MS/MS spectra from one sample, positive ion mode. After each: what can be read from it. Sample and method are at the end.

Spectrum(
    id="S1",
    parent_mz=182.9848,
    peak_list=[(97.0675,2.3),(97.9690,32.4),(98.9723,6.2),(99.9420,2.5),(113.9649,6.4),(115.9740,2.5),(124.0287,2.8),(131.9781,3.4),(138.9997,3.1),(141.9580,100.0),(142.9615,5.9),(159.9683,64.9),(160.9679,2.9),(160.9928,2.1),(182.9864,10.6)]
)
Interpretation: Likely inorganic or metal-containing ion. RT = 50 s

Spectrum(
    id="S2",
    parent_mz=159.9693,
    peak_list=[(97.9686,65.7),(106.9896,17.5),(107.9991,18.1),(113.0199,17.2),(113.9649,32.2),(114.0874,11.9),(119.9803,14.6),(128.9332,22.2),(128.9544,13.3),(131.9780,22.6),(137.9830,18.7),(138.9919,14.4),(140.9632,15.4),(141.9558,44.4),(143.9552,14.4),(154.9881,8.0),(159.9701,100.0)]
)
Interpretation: Ion formula probably C4H2NO4S+. A better scan would help confirm this. RT = 51 s

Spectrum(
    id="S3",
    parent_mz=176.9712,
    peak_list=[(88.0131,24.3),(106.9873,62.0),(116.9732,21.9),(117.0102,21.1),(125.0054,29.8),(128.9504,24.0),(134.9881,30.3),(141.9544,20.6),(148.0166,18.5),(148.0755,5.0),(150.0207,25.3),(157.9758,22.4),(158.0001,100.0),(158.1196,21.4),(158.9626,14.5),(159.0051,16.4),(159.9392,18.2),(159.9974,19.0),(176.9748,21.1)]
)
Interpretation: Ion formula probably CH7O6P2+. Some main peaks are unassigned, so the spectrum may be mixed. RT = 58 s

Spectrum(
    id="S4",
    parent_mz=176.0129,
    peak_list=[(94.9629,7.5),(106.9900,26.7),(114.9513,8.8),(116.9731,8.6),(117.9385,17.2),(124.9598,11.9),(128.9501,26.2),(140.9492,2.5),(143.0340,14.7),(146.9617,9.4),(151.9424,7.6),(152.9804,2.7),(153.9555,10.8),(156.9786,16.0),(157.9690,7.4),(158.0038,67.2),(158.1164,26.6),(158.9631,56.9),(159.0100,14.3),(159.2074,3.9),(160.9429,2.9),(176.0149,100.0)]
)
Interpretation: Reads as iron adduct ion (FeC5H12O3+). A better scan would help confirm this. RT = 70 s

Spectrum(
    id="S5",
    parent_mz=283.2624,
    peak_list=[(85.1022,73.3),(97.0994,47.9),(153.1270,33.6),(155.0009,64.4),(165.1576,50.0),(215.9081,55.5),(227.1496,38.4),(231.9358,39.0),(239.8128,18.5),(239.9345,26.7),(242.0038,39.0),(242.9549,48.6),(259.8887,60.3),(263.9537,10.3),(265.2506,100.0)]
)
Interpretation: Ion C18H35O2+, likely [M+H]+ of C18H34O2; structure open. RT = 74 s

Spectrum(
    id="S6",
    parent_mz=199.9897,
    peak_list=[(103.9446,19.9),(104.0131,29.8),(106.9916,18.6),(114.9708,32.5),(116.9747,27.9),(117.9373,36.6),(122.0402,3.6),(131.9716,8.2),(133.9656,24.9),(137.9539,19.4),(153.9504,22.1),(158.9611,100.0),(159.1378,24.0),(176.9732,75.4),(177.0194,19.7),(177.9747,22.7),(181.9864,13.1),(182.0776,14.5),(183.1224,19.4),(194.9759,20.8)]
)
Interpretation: Likely inorganic or metal-containing ion. A better scan would help confirm this. RT = 80 s

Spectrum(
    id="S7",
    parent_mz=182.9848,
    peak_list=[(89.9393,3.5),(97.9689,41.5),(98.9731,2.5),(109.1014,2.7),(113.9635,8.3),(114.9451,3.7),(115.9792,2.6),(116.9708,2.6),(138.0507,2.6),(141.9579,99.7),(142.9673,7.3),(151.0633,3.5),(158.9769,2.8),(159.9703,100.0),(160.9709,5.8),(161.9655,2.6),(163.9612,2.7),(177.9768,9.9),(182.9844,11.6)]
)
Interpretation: Likely inorganic or metal-containing ion. RT = 81 s

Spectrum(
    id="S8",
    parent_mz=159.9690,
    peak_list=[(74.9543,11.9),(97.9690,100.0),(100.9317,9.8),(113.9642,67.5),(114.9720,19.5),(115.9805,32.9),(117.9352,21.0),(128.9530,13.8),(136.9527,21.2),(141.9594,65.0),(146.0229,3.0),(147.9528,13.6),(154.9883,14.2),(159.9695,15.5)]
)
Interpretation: Likely inorganic or metal-containing ion. RT = 84 s

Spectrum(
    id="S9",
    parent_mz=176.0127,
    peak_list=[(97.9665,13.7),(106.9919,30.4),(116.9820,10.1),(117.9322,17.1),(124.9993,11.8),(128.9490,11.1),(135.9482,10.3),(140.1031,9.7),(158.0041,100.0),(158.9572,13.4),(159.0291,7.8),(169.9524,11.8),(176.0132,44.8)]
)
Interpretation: Reads as iron adduct ion (FeC5H12O3+). A better scan would help confirm this. RT = 91 s

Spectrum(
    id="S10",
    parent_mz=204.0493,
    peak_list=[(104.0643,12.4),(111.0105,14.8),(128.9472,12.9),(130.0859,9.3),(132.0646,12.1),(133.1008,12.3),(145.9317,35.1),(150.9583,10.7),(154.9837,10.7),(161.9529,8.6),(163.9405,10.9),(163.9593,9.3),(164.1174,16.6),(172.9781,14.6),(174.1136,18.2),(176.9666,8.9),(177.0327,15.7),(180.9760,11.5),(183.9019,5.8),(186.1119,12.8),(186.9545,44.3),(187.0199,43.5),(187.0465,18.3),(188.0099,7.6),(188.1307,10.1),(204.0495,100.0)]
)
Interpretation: Ion formula probably C8H11FNO2S+. A better scan would help confirm this. RT = 107 s

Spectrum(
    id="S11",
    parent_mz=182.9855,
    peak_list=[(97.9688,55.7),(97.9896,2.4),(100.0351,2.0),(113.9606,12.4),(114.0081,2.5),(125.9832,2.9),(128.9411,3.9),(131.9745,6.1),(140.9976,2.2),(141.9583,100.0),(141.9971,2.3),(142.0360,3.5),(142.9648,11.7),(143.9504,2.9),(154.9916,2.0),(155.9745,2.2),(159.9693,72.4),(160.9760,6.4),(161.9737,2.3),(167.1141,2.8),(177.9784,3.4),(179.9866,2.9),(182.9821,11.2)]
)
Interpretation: Likely inorganic or metal-containing ion. RT = 116 s

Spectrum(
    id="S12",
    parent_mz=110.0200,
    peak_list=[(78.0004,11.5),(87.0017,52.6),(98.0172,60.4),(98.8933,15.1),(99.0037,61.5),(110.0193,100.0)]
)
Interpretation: Reads as magnesium adduct ion (MgC2H7O2Na+). A better scan would help confirm this. RT = 119 s

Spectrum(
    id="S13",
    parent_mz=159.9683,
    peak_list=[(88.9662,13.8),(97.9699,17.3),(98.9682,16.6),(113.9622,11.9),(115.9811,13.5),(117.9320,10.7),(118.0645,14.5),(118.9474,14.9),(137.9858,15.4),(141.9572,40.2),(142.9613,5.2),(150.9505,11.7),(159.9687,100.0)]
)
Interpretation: Likely inorganic or metal-containing ion. A better scan would help confirm this. RT = 120 s

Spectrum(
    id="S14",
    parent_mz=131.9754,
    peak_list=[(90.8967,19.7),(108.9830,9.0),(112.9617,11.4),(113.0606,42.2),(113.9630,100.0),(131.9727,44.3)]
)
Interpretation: Ion formula probably C3H2NO3S+. A better scan would help confirm this. RT = 121 s

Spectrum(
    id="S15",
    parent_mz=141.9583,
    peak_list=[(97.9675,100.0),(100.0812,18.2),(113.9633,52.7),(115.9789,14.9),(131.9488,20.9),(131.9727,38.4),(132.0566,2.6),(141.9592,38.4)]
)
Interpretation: Likely inorganic or metal-containing ion. RT = 122 s

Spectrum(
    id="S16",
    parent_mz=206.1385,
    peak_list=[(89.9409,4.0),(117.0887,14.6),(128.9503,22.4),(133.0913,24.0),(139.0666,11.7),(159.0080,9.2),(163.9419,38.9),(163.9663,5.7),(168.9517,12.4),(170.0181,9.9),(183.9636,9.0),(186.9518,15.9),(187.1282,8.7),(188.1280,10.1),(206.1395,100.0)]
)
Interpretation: Ion formula probably C9H20NO4+. A better scan would help confirm this. RT = 127 s

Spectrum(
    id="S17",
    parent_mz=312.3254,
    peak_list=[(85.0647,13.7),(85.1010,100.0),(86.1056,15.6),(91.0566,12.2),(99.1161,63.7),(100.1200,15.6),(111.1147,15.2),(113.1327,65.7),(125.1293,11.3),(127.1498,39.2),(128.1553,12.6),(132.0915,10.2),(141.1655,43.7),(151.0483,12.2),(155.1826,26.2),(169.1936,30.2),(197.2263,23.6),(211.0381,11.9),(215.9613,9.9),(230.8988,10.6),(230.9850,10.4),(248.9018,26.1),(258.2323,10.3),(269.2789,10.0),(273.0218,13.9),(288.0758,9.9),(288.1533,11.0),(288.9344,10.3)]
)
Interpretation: Ion formula probably C20H42NO+. RT = 131 s

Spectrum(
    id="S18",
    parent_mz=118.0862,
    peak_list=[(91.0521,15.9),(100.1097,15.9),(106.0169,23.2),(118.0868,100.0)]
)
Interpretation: The ion is C5H12NO2+. RT = 134 s

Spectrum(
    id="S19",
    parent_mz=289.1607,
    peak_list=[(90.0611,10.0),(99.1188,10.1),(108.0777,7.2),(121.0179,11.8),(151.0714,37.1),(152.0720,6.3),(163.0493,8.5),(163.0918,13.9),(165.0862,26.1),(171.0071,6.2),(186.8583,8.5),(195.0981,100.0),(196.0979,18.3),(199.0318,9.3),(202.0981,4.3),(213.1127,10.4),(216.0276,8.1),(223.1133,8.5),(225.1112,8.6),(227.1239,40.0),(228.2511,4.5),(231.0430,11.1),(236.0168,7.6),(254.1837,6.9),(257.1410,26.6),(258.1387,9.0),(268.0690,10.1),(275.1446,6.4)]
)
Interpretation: [M+H]+ of C10H20N6O4; best candidate, uncertain: COCN(CO)c1nc(N)nc(N(COC)COC)n1. RT = 143 s.
Annotated peaks: 151.0714 C4H11N2O4+; 163.0493 C8H7N2O2+; 165.0862 C5H13N2O4+; 195.0981 C7H11N6O+ (C3H10O3 lost); 227.1239 C8H15N6O2+ (C2H6O2 lost); 275.1446 C9H19N6O4+ (CH2 lost)
Ranked candidates for C10H20N6O4 [M+H]+: COCN(CO)c1nc(N)nc(N(COC)COC)n1 0.68; not listed 0.32

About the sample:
Organism: Homo sapiens
Instrument: maXis
Extract: methanol-water (4:1)
Method: C18 reverse phase, ESI positive, maXis
Material: saliva
Dentition stage: Mixed
Clinical group: severe dental caries
Dataset: Children Saliva
Tags: Saliva Childhood Caries Health
